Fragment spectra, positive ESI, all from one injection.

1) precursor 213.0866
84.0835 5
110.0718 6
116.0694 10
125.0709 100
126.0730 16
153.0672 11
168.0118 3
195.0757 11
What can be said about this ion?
Likely formula C9H12N2O4 ([M+H]+, ion C9H13N2O4+). A better scan would help confirm this. (p = 0.72). Elutes at 1.0 min.
Fragment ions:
116.0694 = C5H10NO2+ (loss of C4H3NO2)
125.0709 = C6H9N2O+ (loss of C3H4O3)
195.0757 = C9H11N2O3+ (loss of H2O)

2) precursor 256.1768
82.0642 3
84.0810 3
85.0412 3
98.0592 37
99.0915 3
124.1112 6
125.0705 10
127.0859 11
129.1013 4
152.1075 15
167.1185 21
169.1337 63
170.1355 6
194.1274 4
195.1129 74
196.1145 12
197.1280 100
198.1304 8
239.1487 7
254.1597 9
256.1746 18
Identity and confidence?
Ion formula probably C11H22N5O2+. Likely class: Carboxylic acids and derivatives. (p = 0.67). Elutes at 1.0 min.
Fragment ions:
98.0592 = C5H8NO+
124.1112 = C8H14N+
125.0705 = C6H9N2O+
127.0859 = C6H11N2O+
169.1337 = C9H17N2O+ (loss of C2H5N3O)
195.1129 = C10H15N2O2+ (loss of CH7N3)
197.1280 = C10H17N2O2+ (loss of CH5N3)
239.1487 = C11H19N4O2+ (loss of NH3)
256.1746 = precursor
Structure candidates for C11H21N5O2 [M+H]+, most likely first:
CC(C)C1NC(=O)C(CCCNC(=N)N)NC1=O (in silico) (0.16)
something else (0.84)

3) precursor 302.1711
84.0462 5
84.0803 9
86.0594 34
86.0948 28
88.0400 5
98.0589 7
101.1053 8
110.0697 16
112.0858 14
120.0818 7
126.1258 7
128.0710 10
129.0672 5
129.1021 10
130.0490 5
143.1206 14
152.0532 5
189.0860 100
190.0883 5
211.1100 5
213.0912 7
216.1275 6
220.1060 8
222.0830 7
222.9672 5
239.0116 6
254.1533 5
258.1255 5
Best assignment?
Ion formula probably C13H24N3O5+. (p = 0.55). Elutes at 1.0 min.
Fragment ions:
84.0803 = C5H10N+
86.0594 = C4H8NO+
98.0589 = C5H8NO+
112.0858 = C5H10N3+
128.0710 = C6H10NO2+
129.1021 = C6H13N2O+
130.0490 = C5H8NO3+
189.0860 = C7H13N2O4+
Structure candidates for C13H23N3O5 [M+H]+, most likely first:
CC(C)CC(N)C(=O)NCC(=O)N1CC(O)CC1C(=O)O (in silico) (0.04)
CCC(C)C(N)C(=O)N1CC(O)CC1C(=O)NCC(=O)O (in silico) (0.03)
CC(C)CC(N)C(=O)N1CCC(O)C1C(=O)NCC(=O)O (in silico) (0.03)
something else (0.90)

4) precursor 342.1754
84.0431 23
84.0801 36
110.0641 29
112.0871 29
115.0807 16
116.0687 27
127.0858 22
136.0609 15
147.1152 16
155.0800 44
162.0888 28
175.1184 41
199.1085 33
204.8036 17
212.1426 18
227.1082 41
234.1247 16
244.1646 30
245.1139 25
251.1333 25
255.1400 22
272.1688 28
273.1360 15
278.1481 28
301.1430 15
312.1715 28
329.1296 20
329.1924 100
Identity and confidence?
By mass alone: 84.0801 C5H10N+. Commonly read as 84.0801 (lysine or pipecolate immonium), though other structures fit. Elutes at 1.0 min.

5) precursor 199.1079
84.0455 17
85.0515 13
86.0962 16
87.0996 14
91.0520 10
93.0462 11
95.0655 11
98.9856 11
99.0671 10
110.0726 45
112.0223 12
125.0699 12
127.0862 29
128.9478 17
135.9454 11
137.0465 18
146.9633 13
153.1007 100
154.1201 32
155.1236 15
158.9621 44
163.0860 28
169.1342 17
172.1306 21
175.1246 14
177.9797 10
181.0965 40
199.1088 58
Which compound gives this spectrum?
Neutral losses: H2O to 181.0965, 2 H2O to 163.0860. By mass alone: 127.0862 C6H11N2O+, 86.0962 C5H12N+. Commonly read as 86.0962 (leucine or isoleucine immonium), though other structures fit. Elutes at 1.0 min.

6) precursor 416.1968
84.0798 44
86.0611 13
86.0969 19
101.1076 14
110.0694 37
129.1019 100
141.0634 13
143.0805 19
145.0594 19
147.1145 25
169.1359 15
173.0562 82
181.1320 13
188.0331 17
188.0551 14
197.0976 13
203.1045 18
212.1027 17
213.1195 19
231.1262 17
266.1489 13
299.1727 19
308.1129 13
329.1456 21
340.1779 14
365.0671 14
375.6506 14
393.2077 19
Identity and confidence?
By mass alone: 143.0805 C6H11N2O2+, 129.1019 C6H13N2O+, 101.1076 C5H13N2+, 86.0969 C5H12N+, 84.0798 C5H10N+. Commonly read as 86.0969 (leucine or isoleucine immonium), 84.0798 (lysine or pipecolate immonium), though other structures fit. Elutes at 1.2 min.

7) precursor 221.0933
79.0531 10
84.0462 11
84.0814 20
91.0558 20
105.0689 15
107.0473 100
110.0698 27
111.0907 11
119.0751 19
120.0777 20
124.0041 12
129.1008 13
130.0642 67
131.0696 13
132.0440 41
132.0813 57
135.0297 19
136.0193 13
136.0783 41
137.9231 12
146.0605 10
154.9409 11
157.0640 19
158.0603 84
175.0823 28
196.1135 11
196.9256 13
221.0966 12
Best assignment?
Composition C11H13N2O3+; not identified further. A better scan would help confirm this. Elutes at 1.2 min.

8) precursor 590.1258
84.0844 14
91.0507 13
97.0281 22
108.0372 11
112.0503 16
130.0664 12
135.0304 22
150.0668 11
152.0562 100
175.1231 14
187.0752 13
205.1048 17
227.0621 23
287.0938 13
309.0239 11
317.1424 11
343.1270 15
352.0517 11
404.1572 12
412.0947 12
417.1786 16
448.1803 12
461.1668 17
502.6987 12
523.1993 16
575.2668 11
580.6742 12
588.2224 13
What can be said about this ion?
Ion formula probably C19H25N7O13P+. Likely class: Purine nucleotides. (p = 0.63). Elutes at 1.2 min.
Fragment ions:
91.0507 = C2H7N2O2+
97.0281 = C5H5O2+
112.0503 = C4H6N3O+
152.0562 = C5H6N5O+
187.0752 = C12H11O2+
Structure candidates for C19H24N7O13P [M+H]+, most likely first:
N=c1nc(O)c2ncn(C3OC(COP(=O)(O)OC4C(O)C(CO)OC4n4ccc(O)nc4=O)C(O)C3O)c2[nH]1 (0.23)
Nc1nc2c(ncn2C2OC(CO)C(OP(=O)(O)OCC3OC(n4ccc(=O)[nH]c4=O)C(O)C3O)C2O)c(=O)[nH]1 (0.09)
Nc1nc2c(ncn2C2OC(COP(=O)(O)OC3C(CO)OC(n4ccc(=O)[nH]c4=O)C3O)C(O)C2O)c(=O)[nH]1 (0.04)
something else (0.64)

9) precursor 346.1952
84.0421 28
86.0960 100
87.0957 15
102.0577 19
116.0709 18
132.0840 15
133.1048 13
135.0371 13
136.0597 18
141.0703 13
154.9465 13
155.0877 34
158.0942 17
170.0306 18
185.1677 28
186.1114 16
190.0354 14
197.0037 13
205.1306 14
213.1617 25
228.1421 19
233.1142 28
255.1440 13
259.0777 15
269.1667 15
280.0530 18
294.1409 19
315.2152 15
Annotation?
Ion formula probably C15H28N3O6+. A better scan would help confirm this. Elutes at 1.4 min.

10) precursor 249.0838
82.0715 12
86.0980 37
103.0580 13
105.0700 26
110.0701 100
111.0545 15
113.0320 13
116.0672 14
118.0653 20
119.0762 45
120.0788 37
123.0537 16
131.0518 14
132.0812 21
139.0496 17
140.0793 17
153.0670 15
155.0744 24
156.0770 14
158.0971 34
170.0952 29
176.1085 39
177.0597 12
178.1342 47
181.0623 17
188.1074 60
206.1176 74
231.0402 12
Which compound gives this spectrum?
Ion formula probably C10H14N2NaO4+. A better scan would help confirm this. Some main peaks are unassigned, so the spectrum may be mixed. Elutes at 1.4 min.

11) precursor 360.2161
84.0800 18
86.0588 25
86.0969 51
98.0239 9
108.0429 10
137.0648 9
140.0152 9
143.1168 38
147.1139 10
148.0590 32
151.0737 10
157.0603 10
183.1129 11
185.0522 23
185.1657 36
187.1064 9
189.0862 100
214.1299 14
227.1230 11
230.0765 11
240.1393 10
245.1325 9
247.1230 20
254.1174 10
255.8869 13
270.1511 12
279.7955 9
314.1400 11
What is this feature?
Ion formula probably C21H30NO4+. A better scan would help confirm this. Some main peaks are unassigned, so the spectrum may be mixed. Elutes at 1.5 min.

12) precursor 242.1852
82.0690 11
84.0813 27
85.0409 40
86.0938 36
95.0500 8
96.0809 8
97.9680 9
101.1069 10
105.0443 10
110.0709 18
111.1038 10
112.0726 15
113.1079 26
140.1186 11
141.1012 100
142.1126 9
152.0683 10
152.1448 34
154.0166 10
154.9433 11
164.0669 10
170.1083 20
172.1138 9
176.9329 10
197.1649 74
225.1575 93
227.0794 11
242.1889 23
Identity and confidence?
Ion formula probably C12H24N3O2+. A better scan would help confirm this. Elutes at 1.6 min.

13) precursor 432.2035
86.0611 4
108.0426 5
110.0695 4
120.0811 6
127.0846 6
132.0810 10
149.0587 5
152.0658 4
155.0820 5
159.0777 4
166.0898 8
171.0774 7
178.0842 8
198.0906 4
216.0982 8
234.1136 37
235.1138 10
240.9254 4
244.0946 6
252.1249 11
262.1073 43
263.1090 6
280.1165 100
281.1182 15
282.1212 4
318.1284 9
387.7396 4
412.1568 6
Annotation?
By mass alone: 132.0810 C9H10N+, 120.0811 C8H10N+. Elutes at 1.6 min.

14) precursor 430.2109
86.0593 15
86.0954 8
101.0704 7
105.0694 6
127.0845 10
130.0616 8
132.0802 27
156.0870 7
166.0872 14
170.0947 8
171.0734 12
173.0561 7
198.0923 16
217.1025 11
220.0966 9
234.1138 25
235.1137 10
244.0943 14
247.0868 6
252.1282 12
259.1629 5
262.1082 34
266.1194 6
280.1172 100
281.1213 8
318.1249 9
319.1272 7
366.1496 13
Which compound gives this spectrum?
By mass alone: 132.0802 C9H10N+, 105.0694 C8H9+, 101.0704 C4H9N2O+, 86.0954 C5H12N+, 86.0593 C4H8NO+. Elutes at 1.7 min.

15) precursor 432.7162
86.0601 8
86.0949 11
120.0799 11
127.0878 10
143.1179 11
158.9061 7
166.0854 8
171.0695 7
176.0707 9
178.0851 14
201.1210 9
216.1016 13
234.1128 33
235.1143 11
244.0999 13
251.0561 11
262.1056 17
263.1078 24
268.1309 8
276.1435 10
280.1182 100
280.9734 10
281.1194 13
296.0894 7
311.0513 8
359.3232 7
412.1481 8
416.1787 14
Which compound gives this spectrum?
By mass alone: 143.1179 C7H15N2O+, 120.0799 C8H10N+, 86.0601 C4H8NO+. Elutes at 1.7 min.

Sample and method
Organism or sample type: Cutibacterium acnes
MS platform: maXis
Method: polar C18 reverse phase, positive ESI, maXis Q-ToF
Medium: fecal culture medium with bile salts
Time: 72 h anaerobic incubation
Material: bacterial culture
Extract: methanol
Strain: Propionibacterium acnes HL030PA2
Study: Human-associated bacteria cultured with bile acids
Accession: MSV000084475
